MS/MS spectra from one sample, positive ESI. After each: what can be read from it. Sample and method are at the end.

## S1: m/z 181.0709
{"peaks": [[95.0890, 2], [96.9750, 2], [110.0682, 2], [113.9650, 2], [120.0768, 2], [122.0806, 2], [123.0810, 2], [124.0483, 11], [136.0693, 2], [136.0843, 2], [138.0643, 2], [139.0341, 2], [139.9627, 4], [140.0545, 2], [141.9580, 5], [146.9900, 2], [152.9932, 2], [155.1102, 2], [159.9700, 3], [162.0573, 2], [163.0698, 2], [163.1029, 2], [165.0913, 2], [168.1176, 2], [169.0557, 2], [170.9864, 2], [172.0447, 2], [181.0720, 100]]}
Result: Best ion formula, uncertain: C7H9N4O2+. This scan alone may not settle the call. Retention time: 115 s.

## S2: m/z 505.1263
{"peaks": [[95.0484, 8], [101.0606, 10, "C5H9O2+"], [109.0996, 8], [133.1014, 13, "C10H13+"], [137.0980, 12], [138.1042, 10], [143.8128, 8], [149.0922, 14, "C8H14NaO+"], [156.0314, 8], [166.0598, 8], [181.0485, 16], [191.1402, 21, "C11H20NaO+"], [199.0280, 9], [203.1400, 9, "C12H20NaO+"], [209.1515, 42], [223.0356, 8, "C12H8NaO3+"], [224.0384, 9], [237.1138, 13, "C13H17O4+"], [240.1421, 10], [267.1547, 17], [270.0704, 10], [291.0452, 8, "C12H12NaO7+"], [343.1630, 11], [347.1230, 9, "C20H20NaO4+ (loss of C2H6O8)"], [370.1611, 9], [371.2150, 11], [461.3115, 12], [505.1305, 100, "C22H26NaO12+ precursor"]]}
Result: Best ion formula, uncertain: C22H26NaO12+. Another ion of the same compound would help confirm this. (p = 0.68). Retention time: 175 s.

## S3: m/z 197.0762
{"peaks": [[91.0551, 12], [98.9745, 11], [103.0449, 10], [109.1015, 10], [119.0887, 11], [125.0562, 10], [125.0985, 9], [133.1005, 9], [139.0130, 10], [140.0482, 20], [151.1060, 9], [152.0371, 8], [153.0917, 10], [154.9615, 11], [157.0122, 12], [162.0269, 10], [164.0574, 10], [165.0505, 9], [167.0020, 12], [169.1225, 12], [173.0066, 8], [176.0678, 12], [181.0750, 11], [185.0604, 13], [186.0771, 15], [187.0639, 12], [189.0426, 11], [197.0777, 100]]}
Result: Best ion formula, uncertain: C8H14NaO4+. Another ion of the same compound would help confirm this. Some main peaks are unassigned, so the spectrum may be mixed. Retention time: 168 s.

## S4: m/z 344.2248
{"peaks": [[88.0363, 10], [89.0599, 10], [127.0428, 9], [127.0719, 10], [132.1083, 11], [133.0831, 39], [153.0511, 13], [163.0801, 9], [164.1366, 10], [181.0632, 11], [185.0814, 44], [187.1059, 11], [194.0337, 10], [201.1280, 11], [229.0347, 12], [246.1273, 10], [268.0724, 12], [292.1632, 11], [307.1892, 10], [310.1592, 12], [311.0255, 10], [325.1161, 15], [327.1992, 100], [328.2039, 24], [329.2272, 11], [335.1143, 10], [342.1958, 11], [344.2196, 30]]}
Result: Best ion formula, uncertain: C14H34NO8+. This scan alone may not settle the call. Retention time: 139 s.

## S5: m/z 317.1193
{"peaks": [[85.0262, 16], [136.0515, 17], [152.0536, 16], [161.0629, 25], [166.0584, 23], [167.0689, 28, "C9H11O3+ (loss of C5H10O5)"], [170.0551, 30], [176.0782, 24], [177.0567, 20], [178.0655, 26], [179.0317, 23], [179.0671, 24], [182.0605, 32], [183.0721, 17], [191.1312, 18], [194.0562, 38], [197.0816, 55, "C10H13O4+ (loss of C4H8O4)"], [208.0628, 19], [209.0813, 100, "C11H13O4+ (loss of C3H8O4)"], [219.1119, 17], [220.0706, 23], [227.0887, 51, "C11H15O5+ (loss of C3H6O3)"], [235.0990, 22, "C13H15O4+ (loss of CH6O4)"], [251.0914, 36, "C13H15O5+ (loss of CH6O3)"], [263.0909, 29, "C14H15O5+ (loss of 3 H2O)"], [264.0937, 17], [281.0990, 86, "C14H17O6+ (loss of 2 H2O)"], [299.1171, 35]]}
Result: Best ion formula, uncertain: C14H21O8+. Possibly formed in the source. (p = 0.77). Retention time: 141 s.

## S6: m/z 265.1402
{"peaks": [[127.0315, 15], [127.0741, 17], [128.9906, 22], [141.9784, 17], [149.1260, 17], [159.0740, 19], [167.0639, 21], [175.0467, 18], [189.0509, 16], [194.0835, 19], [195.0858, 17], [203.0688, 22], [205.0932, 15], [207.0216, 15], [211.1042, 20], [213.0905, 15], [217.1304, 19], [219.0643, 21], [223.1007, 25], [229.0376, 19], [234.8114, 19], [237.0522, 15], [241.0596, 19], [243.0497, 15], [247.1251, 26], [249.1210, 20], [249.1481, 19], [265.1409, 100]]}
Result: Best ion formula, uncertain: C15H21O4+. This scan alone may not settle the call. Some main peaks are unassigned, so the spectrum may be mixed. Retention time: 156 s.

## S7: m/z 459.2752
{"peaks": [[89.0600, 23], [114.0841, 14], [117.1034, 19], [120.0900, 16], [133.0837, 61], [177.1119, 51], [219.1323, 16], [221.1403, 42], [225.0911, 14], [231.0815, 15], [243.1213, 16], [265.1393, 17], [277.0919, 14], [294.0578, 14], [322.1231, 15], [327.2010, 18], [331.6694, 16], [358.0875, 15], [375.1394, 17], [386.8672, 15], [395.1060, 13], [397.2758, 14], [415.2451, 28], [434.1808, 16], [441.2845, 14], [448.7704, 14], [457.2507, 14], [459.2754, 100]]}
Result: Best ion formula, uncertain: C20H43O11+. Some main peaks are unassigned, so the spectrum may be mixed. Retention time: 154 s.

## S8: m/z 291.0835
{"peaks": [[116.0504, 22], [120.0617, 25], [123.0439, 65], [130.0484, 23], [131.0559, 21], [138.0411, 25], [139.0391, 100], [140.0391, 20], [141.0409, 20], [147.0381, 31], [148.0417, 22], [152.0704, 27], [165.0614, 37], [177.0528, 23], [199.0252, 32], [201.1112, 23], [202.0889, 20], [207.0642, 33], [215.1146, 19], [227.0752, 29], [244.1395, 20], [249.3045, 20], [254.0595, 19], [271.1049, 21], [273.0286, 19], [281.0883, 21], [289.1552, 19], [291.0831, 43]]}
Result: Best ion formula, uncertain: C15H15O6+. Some main peaks are unassigned, so the spectrum may be mixed. Retention time: 136 s.

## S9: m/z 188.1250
{"peaks": [[83.0501, 8, "C5H7O+ (loss of C4H11NO2)"], [91.0571, 9], [97.1002, 9, "C7H13+ (loss of C2H5NO3)"], [99.0796, 10, "C6H11O+ (loss of C3H7NO2)"], [107.0841, 14, "C8H11+ (loss of CH7NO3)"], [115.0748, 8, "C6H11O2+ (loss of C3H7NO)"], [117.9772, 10], [124.1112, 16, "C8H14N+ (loss of CH2O2 + H2O)"], [125.0943, 9, "C8H13O+ (loss of CH5NO2)"], [126.1001, 8], [131.9596, 8], [135.0768, 8], [140.0405, 9], [142.1223, 16, "C8H16NO+ (loss of CH2O2)"], [143.9966, 8], [145.9232, 9], [145.9544, 9], [146.0578, 9], [152.1023, 26], [153.0931, 22], [159.0565, 8], [160.1326, 8, "C8H18NO2+ (loss of CO)"], [166.0366, 9], [170.1173, 100, "C9H16NO2+ (loss of H2O)"], [176.0410, 8], [177.0485, 12], [180.0376, 8], [185.0308, 9]]}
Result: C9H18NO3+; most likely C9H17NO3 as [M+H]+. No structure assigned. This scan alone may not settle the call. (p = 0.89). Retention time: 158 s.
Possible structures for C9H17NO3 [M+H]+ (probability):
  8-amino-7-oxononanoic acid, CC(N)C(=O)CCCCCC(=O)O 0.25
  something else 0.75

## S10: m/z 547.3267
{"peaks": [[89.0590, 47, "C4H9O2+"], [90.0608, 14], [93.0698, 11, "C7H9+"], [133.0868, 92, "C6H13O3+"], [134.0926, 10], [177.1124, 24, "C8H17O4+"], [237.1411, 10], [251.1207, 10], [265.1663, 17, "C12H25O6+"], [279.1508, 13], [283.1472, 10, "C22H19+"], [283.1723, 17], [291.1141, 13], [305.0974, 11], [353.2130, 11, "C16H33O8+ (loss of C8H18O5)"], [397.2414, 14, "C18H37O9+ (loss of C6H14O4)"], [410.0898, 10], [433.2520, 12], [441.2689, 13, "C20H41O10+ (loss of C4H10O3)"], [446.7359, 11], [459.2828, 13, "C20H43O11+ (loss of C4H8O2)"], [495.6897, 11], [503.3060, 13, "C22H47O12+ (loss of C2H4O)"], [538.5353, 12], [540.7406, 11], [545.2015, 25], [545.3113, 11], [547.3279, 100, "C24H51O13+ precursor"]]}
Result: Tentatively dodecaethylene glycol, OCCOCCOCCOCCOCCOCCOCCOCCOCCOCCOCCOCCO (C24H50O13, [M+H]+). This scan alone may not settle the call. (p = 0.61). Retention time: 172 s.
Possible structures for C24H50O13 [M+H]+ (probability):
  dodecaethylene glycol, OCCOCCOCCOCCOCCOCCOCCOCCOCCOCCOCCOCCO 0.61
  OCCOCCOCCOCCOCCOCCCCOCCOCCOCCOCCOCCOO 0.09
  something else 0.30

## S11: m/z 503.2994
{"peaks": [[89.0589, 100, "C4H9O2+ (*CCOCCO)"], [131.0675, 10], [133.0838, 97], [134.0853, 11], [135.1037, 11], [177.1107, 69, "C8H17O4+ (*CCOCCOCCOCCO)"], [181.0504, 13, "C9H9O4+"], [201.0945, 17], [205.0827, 13], [210.0888, 10], [221.1407, 25, "C10H21O5+ (*CCOCCOCCOCCOCCO)"], [251.1213, 11], [265.1616, 11, "C12H25O6+ (*CCOCCOCCOCCOCCOCCO)"], [283.1738, 12, "C12H27O7+ (*OCCOCCOCCOCCOCCOCCO)"], [309.1871, 25, "C14H29O7+ (*CCOCCOCCOCCOCCOCCOCCO)"], [309.2346, 8], [320.1120, 9], [350.2115, 10], [353.2296, 12, "C20H33O5+ (loss of C2H14O7)"], [398.2425, 8], [415.1360, 9], [415.2534, 11, "C18H39O10+ (*OCCOCCOCCOCCOCCOCCOCCOCCOCCO)"], [418.2114, 9], [459.2844, 18, "C20H43O11+ (loss of C2H4O)"], [477.2811, 9], [491.6711, 10], [501.1958, 21], [501.2253, 9]]}
Result: Likely undecaethylene glycol, OCCOCCOCCOCCOCCOCCOCCOCCOCCOCCOCCO (C22H46O12, [M+H]+). (p = 0.81). Retention time: 165 s.
Possible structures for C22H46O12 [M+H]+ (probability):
  undecaethylene glycol, OCCOCCOCCOCCOCCOCCOCCOCCOCCOCCOCCO 0.81
  something else 0.19

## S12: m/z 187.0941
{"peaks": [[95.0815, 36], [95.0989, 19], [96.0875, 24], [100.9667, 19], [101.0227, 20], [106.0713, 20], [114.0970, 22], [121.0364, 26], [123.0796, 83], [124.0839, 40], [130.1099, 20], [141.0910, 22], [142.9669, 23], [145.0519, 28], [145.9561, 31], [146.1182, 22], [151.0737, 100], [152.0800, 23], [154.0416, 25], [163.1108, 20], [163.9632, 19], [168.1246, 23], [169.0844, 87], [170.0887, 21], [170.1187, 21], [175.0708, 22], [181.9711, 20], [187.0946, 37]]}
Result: Best ion formula, uncertain: C9H15O4+. This scan alone may not settle the call. Some main peaks are unassigned, so the spectrum may be mixed. Retention time: 153 s.

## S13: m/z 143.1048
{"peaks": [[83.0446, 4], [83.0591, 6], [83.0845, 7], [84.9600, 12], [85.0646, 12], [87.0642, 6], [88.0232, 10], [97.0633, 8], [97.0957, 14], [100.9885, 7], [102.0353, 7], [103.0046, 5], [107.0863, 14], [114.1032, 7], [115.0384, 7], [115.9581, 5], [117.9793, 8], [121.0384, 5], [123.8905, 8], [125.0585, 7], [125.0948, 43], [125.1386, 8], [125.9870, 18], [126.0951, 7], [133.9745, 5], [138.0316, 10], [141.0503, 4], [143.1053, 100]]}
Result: Best ion formula, uncertain: C8H15O2+. Retention time: 101 s.

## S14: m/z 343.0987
{"peaks": [[97.0274, 8, "C5H5O2+"], [123.0426, 9, "C7H7O2+"], [127.0416, 8], [138.0294, 5], [140.0404, 5], [145.0503, 5, "C6H9O4+ (loss of C9H10O5)"], [151.0682, 5], [153.0587, 5], [155.0671, 6], [181.0486, 100, "C9H9O4+ (loss of C6H10O5)"], [182.0502, 15], [193.0477, 7, "C10H9O4+ (loss of C5H10O5)"], [198.1110, 5], [199.0579, 9, "C9H11O5+ (loss of C6H8O4)"], [213.1587, 7], [214.1030, 5], [218.1079, 5], [225.1112, 6, "C12H17O4+ (loss of C3H2O5)"], [248.0774, 5], [250.0877, 6], [309.1997, 7], [319.1510, 5], [324.1890, 5], [325.0909, 7, "C15H17O8+ (loss of H2O)"], [325.2061, 6], [326.1059, 7], [327.0858, 6], [341.1839, 14]]}
Result: Best ion formula, uncertain: C15H19O9+. This scan alone may not settle the call. (p = 0.70). Retention time: 174 s.

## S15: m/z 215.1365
{"peaks": [[91.0543, 6, "C7H7+ (loss of C3H12N2O3)"], [95.0863, 5, "C7H11+ (loss of C3H8N2O3)"], [97.1006, 3], [100.0726, 3], [107.0491, 5, "C7H7O+ (loss of C3H12N2O2)"], [109.1000, 9, "C8H13+ (loss of C2H6N2O3)"], [113.0745, 3], [114.0902, 34, "C6H12NO+ (loss of C4H7NO2)"], [115.0939, 3], [131.1160, 3], [132.1174, 3], [136.1125, 4, "C9H14N+ (loss of CH5NO3)"], [137.0952, 17, "C9H13O+ (loss of CH6N2O2)"], [154.1219, 77, "C9H16NO+ (loss of CH3NO2)"], [155.0781, 3], [155.1229, 6], [156.1000, 4], [162.0043, 3], [168.1023, 3], [172.1337, 100, "C9H18NO2+ (loss of HNCO)"], [173.1346, 17], [174.1359, 3], [194.0919, 3], [197.1287, 18, "C10H17N2O2+ (loss of H2O)"], [198.1203, 3], [198.1416, 4], [203.0718, 3], [215.1363, 25, "C10H19N2O3+ precursor"]]}
Result: C10H19N2O3+; most likely C10H18N2O3 as [M+H]+. No structure assigned. This scan alone may not settle the call. (p = 0.90). Retention time: 159 s.
Possible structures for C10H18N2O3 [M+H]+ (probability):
  Dethiobiotin, CC1NC(=O)NC1CCCCCC(=O)O 0.35
  2-[1-[(carbamoylamino)methyl]cyclohexyl]acetic acid, NC(=O)NCC1(CC(=O)O)CCCCC1 0.14
  something else 0.51

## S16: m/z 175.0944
{"peaks": [[83.0890, 4], [93.0699, 4], [95.0503, 5, "C6H7O+ (loss of C2H8O3)"], [99.0777, 3], [103.0552, 5, "C8H7+ (loss of H8O4)"], [106.0261, 6], [111.0807, 31, "C7H11O+ (loss of CH2O2 + H2O)"], [112.0883, 3], [113.9630, 4], [114.0905, 5], [116.1040, 5], [120.0791, 5], [123.0216, 4], [129.0882, 13], [129.1105, 6], [130.0939, 5], [139.0756, 10, "C8H11O2+ (loss of 2 H2O)"], [139.1000, 4], [140.0782, 5], [140.8779, 2], [141.0930, 5], [154.0637, 5], [157.0853, 100, "C8H13O3+ (loss of H2O)"], [158.0888, 13], [159.0892, 5], [163.0471, 4], [166.0879, 6], [175.0968, 62, "C8H15O4+ precursor"]]}
Result: Tentatively Suberic acid, O=C(O)CCCCCCC(=O)O (C8H14O4, [M+H]+). (p = 0.57). Retention time: 166 s.
Possible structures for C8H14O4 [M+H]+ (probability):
  Suberic acid, O=C(O)CCCCCCC(=O)O 0.57
  something else 0.43

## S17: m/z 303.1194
{"peaks": [[112.0757, 7], [122.0336, 14], [123.0446, 8, "C7H7O2+ (loss of C10H12O3)"], [137.0141, 7], [137.0595, 100, "C8H9O2+ (loss of C9H10O3)"], [138.0697, 8], [151.0695, 8], [165.0175, 7, "C8H5O4+ (loss of C9H14O)"], [170.9971, 8], [171.1098, 9], [172.1258, 8], [181.0940, 8], [183.0787, 9, "C13H11O+ (loss of C4H8O4)"], [185.0119, 9], [189.0347, 7], [209.0715, 8], [225.1091, 10], [231.0936, 9], [235.1228, 8], [237.9757, 8], [259.0901, 8], [270.0835, 8], [280.0616, 8], [282.1873, 10], [283.1442, 8], [284.1313, 8], [286.0620, 8], [295.0963, 8]]}
Result: Best ion formula, uncertain: C17H19O5+. This scan alone may not settle the call. (p = 0.78). Retention time: 137 s.

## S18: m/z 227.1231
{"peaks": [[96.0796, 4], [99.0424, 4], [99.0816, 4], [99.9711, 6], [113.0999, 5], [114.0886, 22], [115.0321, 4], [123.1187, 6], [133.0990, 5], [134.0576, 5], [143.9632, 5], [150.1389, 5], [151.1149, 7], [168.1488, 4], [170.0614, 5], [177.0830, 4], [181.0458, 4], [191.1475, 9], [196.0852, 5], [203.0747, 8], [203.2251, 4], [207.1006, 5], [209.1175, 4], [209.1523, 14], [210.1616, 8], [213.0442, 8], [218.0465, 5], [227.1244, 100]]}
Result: Composition C10H20NaO4+; not identified further. Another ion of the same compound would help confirm this. Retention time: 167 s.

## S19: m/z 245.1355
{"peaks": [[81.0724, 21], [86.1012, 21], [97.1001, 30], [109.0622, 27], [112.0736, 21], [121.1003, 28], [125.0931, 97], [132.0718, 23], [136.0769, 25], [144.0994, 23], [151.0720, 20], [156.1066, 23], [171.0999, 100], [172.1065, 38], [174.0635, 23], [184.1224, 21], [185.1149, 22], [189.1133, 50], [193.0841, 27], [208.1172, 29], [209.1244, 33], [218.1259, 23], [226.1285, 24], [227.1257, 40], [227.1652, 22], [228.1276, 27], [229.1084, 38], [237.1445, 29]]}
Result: Best ion formula, uncertain: C12H21O5+. This scan alone may not settle the call. Retention time: 178 s.

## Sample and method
Source: Homo sapiens
Mass spectrometer: maXis
Extract: ethanol-water (1:1)
Method: maXis Impact, ESI positive
Time: 4 months after first collection (Time2)
Material: hand skin swab
Study: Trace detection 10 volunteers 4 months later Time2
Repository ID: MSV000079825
